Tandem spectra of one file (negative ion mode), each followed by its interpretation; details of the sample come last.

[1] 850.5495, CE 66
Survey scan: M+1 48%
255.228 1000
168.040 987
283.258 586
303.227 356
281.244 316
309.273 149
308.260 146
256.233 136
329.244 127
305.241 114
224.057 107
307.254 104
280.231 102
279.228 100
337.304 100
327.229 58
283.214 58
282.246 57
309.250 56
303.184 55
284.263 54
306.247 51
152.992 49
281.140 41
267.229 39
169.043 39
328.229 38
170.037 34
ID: Tentative composition C47H81NO10P-. RT 140 s.

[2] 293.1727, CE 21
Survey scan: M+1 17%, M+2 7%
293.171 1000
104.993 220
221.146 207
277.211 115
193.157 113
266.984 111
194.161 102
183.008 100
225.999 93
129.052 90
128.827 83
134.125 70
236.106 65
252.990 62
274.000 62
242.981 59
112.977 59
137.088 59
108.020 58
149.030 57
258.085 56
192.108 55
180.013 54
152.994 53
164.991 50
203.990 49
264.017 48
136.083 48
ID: Composition C17H25O4-; not identified further. This scan alone may not settle the call. RT 91 s.

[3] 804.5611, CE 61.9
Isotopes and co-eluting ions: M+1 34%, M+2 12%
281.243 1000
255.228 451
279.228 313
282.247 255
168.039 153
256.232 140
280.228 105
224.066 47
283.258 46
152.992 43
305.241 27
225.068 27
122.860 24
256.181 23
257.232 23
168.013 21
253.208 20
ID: Composition C43H81NO10P-; not identified further. What was isolated is the M+2 isotope of that ion. RT 73 s.

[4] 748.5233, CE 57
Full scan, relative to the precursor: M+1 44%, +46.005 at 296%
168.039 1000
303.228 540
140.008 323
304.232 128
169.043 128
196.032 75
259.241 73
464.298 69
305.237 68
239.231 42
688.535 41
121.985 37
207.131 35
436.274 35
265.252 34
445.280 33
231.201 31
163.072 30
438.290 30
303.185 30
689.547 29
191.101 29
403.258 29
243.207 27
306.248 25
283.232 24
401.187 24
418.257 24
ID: Tentative composition C43H75NO7P-. RT 89 s.

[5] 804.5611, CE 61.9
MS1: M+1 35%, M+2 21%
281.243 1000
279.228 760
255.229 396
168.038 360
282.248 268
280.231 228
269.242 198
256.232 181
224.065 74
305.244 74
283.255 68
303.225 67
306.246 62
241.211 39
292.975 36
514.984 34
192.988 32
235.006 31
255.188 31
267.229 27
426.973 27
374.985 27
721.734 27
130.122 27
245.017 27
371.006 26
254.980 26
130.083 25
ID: Composition C43H81NO10P-; not identified further. What was isolated is the M+2 isotope of that ion. RT 130 s.

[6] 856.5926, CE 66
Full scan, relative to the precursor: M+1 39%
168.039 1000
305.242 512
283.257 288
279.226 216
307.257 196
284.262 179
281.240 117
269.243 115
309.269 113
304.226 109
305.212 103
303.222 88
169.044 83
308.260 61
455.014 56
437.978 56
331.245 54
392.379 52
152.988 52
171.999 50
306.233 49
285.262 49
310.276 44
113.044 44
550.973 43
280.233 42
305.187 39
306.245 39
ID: Tentative composition C47H85NO10P-. What was isolated is the M+2 isotope of that ion. RT 78 s.

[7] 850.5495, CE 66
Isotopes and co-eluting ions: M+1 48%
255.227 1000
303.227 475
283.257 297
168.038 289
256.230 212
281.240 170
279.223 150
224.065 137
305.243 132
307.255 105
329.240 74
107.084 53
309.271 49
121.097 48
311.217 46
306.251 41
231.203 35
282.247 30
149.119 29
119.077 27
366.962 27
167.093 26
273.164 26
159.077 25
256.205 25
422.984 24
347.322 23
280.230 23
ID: Tentative composition C47H81NO10P-. RT 73 s.

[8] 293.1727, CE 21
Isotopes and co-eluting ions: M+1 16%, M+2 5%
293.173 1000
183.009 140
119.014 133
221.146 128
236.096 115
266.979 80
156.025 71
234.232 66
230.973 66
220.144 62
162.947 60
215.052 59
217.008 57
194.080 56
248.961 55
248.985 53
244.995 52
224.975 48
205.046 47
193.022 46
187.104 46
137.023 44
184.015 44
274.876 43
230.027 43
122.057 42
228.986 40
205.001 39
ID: Tentative composition C17H25O4-. This scan alone may not settle the call. RT 29 s.

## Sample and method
Species: Homo sapiens
Acquired on: Agilent 6550 QTOF
Material: follicular fluid
Method: HILIC negative mode
This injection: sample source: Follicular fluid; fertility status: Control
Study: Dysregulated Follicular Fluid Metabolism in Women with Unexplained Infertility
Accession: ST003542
